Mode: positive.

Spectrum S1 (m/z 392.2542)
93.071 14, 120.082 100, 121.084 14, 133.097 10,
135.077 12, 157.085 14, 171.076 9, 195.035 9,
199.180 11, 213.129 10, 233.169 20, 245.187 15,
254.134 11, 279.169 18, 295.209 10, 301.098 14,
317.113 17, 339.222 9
Best ion formula, uncertain: C21H34N3O4+. Much of the strong signal is not assigned to this ion. Retention time: 3.8 min.

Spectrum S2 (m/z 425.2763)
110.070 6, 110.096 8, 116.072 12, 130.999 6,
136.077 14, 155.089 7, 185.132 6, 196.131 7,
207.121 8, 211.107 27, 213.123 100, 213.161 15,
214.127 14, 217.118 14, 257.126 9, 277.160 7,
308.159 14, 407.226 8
By mass alone: 110.096 C7H12N+. Retention time: 2.5 min.

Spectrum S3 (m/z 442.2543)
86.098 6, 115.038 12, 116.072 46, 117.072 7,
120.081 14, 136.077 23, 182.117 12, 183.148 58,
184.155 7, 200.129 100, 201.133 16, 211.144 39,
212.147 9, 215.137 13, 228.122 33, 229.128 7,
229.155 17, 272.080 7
Best ion formula, uncertain: C21H36N3O7+. Retention time: 3.6 min.
Chance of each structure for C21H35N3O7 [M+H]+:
COC(=O)CCC(=O)NC(CC(C)C)C(=O)NC(C(=O)N1CCCC1C(=O)O)C(C)C: 20%
none of these: 80%
Peak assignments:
115.038 C5H7O3+
120.081 C8H10N+
182.117 C10H16NO2+
183.148 C10H19N2O+
200.129 C10H18NO3+
211.144 C11H19N2O2+
229.155 C11H21N2O3+

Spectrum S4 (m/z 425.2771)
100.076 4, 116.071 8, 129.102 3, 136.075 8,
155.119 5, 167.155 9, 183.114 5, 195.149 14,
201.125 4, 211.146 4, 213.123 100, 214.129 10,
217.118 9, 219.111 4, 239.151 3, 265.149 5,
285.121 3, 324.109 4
By mass alone: 167.155 C10H19N2+, 116.071 C5H10NO2+. Retention time: 2.6 min.

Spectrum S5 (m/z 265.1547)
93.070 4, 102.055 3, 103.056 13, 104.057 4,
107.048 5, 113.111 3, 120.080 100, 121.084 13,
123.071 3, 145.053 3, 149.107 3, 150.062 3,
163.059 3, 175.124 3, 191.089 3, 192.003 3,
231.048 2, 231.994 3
Likely formula C14H20N2O3 ([M+H]+, ion C14H21N2O3+). Class: Carboxylic acids and derivatives. This scan alone may not settle the call. Retention time: 1.4 min.
Peak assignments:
107.048 C7H7O+
120.080 C8H10N+

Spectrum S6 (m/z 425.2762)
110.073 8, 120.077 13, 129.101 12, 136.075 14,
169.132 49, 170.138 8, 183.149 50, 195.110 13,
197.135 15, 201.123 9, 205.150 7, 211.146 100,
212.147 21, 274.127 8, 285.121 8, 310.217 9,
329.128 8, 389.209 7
Best ion formula, uncertain: C21H37N4O5+. Retention time: 3.3 min.

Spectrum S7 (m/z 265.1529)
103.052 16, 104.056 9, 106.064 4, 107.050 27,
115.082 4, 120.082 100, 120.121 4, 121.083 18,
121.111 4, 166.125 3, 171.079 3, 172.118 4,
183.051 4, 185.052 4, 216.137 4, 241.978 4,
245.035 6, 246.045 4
No confident match or formula. Retention time: 1.3 min.

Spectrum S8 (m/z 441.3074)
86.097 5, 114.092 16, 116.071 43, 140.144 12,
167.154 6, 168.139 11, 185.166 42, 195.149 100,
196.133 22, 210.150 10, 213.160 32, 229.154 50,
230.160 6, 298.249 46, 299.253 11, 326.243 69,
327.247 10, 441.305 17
Likely formula C22H40N4O5 ([M+H]+, ion C22H41N4O5+). Retention time: 3.2 min.
Peak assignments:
86.097 C5H12N+
114.092 C6H12NO+
116.071 C5H10NO2+
140.144 C9H18N+
167.154 C10H19N2+
168.139 C10H18NO+
185.166 C10H21N2O+
195.149 C11H19N2O+
196.133 C11H18NO2+
213.160 C11H21N2O2+
229.154 C11H21N2O3+
298.249 C16H32N3O2+
326.243 C17H32N3O3+
441.305 C22H41N4O5+ (precursor)

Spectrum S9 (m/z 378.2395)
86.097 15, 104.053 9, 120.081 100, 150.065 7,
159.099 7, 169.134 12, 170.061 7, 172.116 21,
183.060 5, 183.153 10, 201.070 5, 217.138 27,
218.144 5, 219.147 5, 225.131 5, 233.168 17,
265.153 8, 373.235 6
Likely formula C20H31N3O4 ([M+H]+, ion C20H32N3O4+). This scan alone may not settle the call. Retention time: 3.4 min.
Peak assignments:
86.097 C5H12N+
120.081 C8H10N+
169.134 C9H17N2O+
201.070 C16H9+

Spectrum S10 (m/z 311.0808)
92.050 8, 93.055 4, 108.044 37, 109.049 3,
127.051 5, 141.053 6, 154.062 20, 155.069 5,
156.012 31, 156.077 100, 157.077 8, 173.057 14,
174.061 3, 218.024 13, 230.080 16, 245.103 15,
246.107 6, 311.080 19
Likely Sulfadimethoxine, COc1cc(NS(=O)(=O)c2ccc(N)cc2)nc(OC)n1 (C12H14N4O4S, [M+H]+). Class: Benzene and substituted derivatives. Retention time: 3.8 min.
Chance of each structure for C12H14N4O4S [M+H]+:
Sulfadimethoxine, COc1cc(NS(=O)(=O)c2ccc(N)cc2)nc(OC)n1: 77%
sulphamoprine, COc1cc(OC)nc(NS(=O)(=O)c2ccc(N)cc2)n1: 9%
Sulfadoxine, COc1ncnc(NS(=O)(=O)c2ccc(N)cc2)c1OC: 5%
none of these: 9%
Peak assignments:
92.050 C6H6N+ (piece *c1ccc(N)cc1)
108.044 C6H6NO+
127.051 C5H7N2O2+
154.062 C8H10O3+•
156.012 C6H6NO2S+ (piece *S(=O)(=O)c1ccc(N)cc1)
156.077 C6H10N3O2+ (piece *Nc1cc(OC)nc(OC)n1)
157.077 C10H9N2+
173.057 C9H7N3O+•
218.024 C6H8N3O4S+ (piece *S(=O)(=O)Nc1cc(OC)nc(OC)n1)
230.080 C11H10N4O2+•
245.103 C12H13N4O2+ (loss of H2O2S)
311.080 C12H15N4O4S+ (precursor)

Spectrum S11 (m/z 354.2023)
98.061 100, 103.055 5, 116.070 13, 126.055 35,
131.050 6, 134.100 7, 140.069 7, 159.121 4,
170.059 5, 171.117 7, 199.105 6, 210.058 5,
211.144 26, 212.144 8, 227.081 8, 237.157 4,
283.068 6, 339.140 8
Likely formula C17H27N3O5 ([M+H]+, ion C17H28N3O5+). This scan alone may not settle the call. Retention time: 3.2 min.
Peak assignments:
98.061 C5H8NO+
103.055 C8H7+
116.070 C5H10NO2+
126.055 C6H8NO2+
131.050 C9H7O+
171.117 C13H15+
211.144 C11H19N2O2+
212.144 C15H18N+

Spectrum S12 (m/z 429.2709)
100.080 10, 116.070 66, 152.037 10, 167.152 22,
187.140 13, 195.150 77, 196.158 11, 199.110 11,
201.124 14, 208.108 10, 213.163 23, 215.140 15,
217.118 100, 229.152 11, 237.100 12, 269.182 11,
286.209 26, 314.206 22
Best ion formula, uncertain: C20H37N4O6+. This scan alone may not settle the call. Retention time: 2.5 min.
Peak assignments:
116.070 C5H10NO2+
195.150 C11H19N2O+
199.110 C12H13N3+•
201.124 C9H17N2O3+
208.108 C10H14N3O2+
217.118 C9H17N2O4+
237.100 C12H15NO4+•
269.182 C9H25N4O5+
314.206 C15H28N3O4+

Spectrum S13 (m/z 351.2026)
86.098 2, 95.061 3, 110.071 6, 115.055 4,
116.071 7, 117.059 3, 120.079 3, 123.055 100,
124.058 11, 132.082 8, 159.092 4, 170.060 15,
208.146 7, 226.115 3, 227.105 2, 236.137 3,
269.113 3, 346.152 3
By mass alone: 123.055 C6H7N2O+, 116.071 C5H10NO2+, 110.071 C5H8N3+. Tentative formulas, best first: C17H27N4O4+ 0.18. Retention time: 2.7 min.

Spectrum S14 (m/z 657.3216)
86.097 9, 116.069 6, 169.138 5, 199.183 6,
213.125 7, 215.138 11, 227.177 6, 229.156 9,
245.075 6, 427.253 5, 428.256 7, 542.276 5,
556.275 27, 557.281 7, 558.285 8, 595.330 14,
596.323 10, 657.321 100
Likely formula C30H46N6O9 ([M+Na]+, ion C30H46N6NaO9+). Another ion of the same compound would help confirm this. Retention time: 3.2 min.
Peak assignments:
86.097 C5H12N+
213.125 C13H18NaO+
215.138 C10H19N2O3+
229.156 C14H22NaO+
427.253 C18H36N4NaO6+
657.321 C30H46N6NaO9+ (precursor)

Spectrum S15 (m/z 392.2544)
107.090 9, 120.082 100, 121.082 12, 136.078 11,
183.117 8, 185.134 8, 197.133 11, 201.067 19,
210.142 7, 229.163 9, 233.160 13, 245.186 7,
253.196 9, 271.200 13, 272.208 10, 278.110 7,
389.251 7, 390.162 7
Best ion formula, uncertain: C21H34N3O4+. Retention time: 3.8 min.
Chance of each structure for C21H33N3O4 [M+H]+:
Phe-Ile-Ile, CCC(C)C(NC(=O)C(NC(=O)C(N)Cc1ccccc1)C(C)CC)C(=O)O: 16%
Phe-Leu-Leu, CC(C)CC(NC(=O)C(CC(C)C)NC(=O)C(N)Cc1ccccc1)C(=O)O: 7%
Ile-Phe-Leu, CCC(C)C(N)C(=O)NC(Cc1ccccc1)C(=O)NC(CC(C)C)C(=O)O: 6%
Phe-Leu-Ile, CCC(C)C(NC(=O)C(CC(C)C)NC(=O)C(N)Cc1ccccc1)C(=O)O: 5%
Leu-Phe-Leu, CC(C)CC(N)C(=O)NC(Cc1ccccc1)C(=O)NC(CC(C)C)C(=O)O: 4%
none of these: 62%
Peak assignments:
120.082 C8H10N+
183.117 C14H15+
197.133 C15H17+
201.067 C11H9N2O2+
245.186 C12H25N2O3+
253.196 C19H25+

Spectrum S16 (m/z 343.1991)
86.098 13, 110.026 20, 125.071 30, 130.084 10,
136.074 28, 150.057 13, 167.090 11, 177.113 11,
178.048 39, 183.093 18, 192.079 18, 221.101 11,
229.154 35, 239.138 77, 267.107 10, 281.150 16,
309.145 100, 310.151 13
By mass alone: 125.071 C6H9N2O+. Retention time: 2.5 min.

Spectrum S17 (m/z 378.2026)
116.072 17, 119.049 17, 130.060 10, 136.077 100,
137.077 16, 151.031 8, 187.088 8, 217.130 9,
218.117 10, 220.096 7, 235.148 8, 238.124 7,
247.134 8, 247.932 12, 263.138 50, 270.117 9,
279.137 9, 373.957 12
The ion is C19H28N3O5+. This scan alone may not settle the call. Retention time: 1.5 min.

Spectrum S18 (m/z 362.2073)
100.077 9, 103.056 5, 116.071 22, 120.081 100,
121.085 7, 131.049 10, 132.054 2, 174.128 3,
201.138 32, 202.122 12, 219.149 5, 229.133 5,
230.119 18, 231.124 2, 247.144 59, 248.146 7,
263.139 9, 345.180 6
[M+H]+ of C19H27N3O4; a weak lead is Val-Phe-Pro, CC(C)C(N)C(=O)NC(Cc1ccccc1)C(=O)N1CCCC1C(=O)O or something close to it. Class: Carboxylic acids and derivatives. Retention time: 2.9 min.
Chance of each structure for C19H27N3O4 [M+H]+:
Val-Phe-Pro, CC(C)C(N)C(=O)NC(Cc1ccccc1)C(=O)N1CCCC1C(=O)O: 7%
Phe-Val-Pro, CC(C)C(NC(=O)C(N)Cc1ccccc1)C(=O)N1CCCC1C(=O)O: 5%
none of these: 88%
Peak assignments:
100.077 C5H10NO+
116.071 C5H10NO2+
120.081 C8H10N+
131.049 C9H7O+
201.138 C13H17N2+
202.122 C13H16NO+
219.149 C13H19N2O+
229.133 C14H17N2O+
247.144 C14H19N2O2+
263.139 C14H19N2O3+ (loss of C5H9NO)
345.180 C19H25N2O4+ (loss of NH3)

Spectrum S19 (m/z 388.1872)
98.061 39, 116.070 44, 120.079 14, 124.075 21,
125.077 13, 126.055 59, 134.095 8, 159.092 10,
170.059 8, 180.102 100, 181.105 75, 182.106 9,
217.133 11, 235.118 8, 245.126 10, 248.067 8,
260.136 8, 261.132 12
By mass alone: 159.092 C10H11N2+, 126.055 C6H8NO2+, 116.070 C5H10NO2+, 98.061 C5H8NO+. Retention time: 3.5 min.

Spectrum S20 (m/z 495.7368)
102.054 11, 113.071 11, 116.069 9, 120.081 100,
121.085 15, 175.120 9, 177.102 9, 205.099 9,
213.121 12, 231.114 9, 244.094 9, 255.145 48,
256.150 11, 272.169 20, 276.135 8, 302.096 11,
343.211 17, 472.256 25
By mass alone: 120.081 C8H10N+, 113.071 C5H9N2O+, 102.054 C4H8NO2+. Retention time: 2.5 min.

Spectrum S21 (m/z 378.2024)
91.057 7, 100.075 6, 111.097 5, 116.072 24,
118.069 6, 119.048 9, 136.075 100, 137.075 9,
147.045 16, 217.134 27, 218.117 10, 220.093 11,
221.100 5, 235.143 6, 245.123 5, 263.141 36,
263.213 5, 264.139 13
Best ion formula, uncertain: C19H28N3O5+. Retention time: 1.6 min.
Chance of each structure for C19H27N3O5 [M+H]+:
Tyr-Val-Pro, CC(C)C(NC(=O)C(N)Cc1ccc(O)cc1)C(=O)N1CCCC1C(=O)O: 23%
Val-Tyr-Pro, CC(C)C(N)C(=O)NC(Cc1ccc(O)cc1)C(=O)N1CCCC1C(=O)O: 18%
none of these: 59%
Peak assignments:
100.075 C5H10NO+
136.075 C8H10NO+
147.045 C9H7O2+
217.134 C13H17N2O+
218.117 C13H16NO2+
220.093 C7H14N3O5+
263.213 C16H27N2O+
264.139 C18H18NO+

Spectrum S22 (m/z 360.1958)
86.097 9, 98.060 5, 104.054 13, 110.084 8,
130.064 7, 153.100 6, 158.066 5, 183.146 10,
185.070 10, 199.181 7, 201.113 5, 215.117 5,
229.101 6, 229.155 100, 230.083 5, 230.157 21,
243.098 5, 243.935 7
By mass alone: 98.060 C5H8NO+, 86.097 C5H12N+. Tentative formulas, best first: C16H30N3O4S+ 0.22. Retention time: 3.3 min.

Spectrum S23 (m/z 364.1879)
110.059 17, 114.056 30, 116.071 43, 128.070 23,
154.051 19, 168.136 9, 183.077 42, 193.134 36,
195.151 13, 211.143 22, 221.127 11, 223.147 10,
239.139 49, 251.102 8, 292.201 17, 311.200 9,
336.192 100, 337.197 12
Neutral losses: CO to 336.192. By mass alone: 154.051 C7H8NO3+, 116.071 C5H10NO2+. Retention time: 3.7 min.

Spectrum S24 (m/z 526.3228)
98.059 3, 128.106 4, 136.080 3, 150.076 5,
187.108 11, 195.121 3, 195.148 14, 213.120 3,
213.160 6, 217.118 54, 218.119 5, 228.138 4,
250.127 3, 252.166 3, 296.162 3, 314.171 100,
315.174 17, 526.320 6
Likely formula C25H43N5O7 ([M+H]+, ion C25H44N5O7+). Retention time: 2.7 min.
Peak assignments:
150.076 C5H12NO4+
187.108 C8H15N2O3+
195.148 C11H19N2O+
213.160 C11H21N2O2+
217.118 C9H17N2O4+
314.171 C14H24N3O5+
526.320 C25H44N5O7+ (precursor)

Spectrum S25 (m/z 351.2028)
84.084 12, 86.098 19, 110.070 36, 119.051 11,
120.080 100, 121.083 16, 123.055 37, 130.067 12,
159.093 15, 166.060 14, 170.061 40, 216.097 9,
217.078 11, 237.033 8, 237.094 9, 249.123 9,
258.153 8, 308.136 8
By mass alone: 166.060 C7H8N3O2+, 123.055 C6H7N2O+, 120.080 C8H10N+. Retention time: 2.8 min.

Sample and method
Organism: Mus musculus
Mass spectrometer: impact
Material: caecum tissue
Extract: methanol-water (1:1)
Method: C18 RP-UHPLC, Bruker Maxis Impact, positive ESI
Health: healthy
Project: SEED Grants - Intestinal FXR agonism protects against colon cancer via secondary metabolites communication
Keywords: SEED Grants, Mouse, GNPS, Metabolomics
Repository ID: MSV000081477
